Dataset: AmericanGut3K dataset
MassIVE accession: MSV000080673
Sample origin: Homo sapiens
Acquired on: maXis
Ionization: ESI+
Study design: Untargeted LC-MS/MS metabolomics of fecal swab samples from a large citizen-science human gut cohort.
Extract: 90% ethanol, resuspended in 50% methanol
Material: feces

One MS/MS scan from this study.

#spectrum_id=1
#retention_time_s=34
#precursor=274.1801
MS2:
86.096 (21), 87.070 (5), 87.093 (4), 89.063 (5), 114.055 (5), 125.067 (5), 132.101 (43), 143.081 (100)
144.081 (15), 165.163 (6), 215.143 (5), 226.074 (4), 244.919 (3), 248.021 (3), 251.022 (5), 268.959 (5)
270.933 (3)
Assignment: Best ion formula, uncertain: C17H24NO2+. Some main peaks are unassigned, so the spectrum may be mixed.
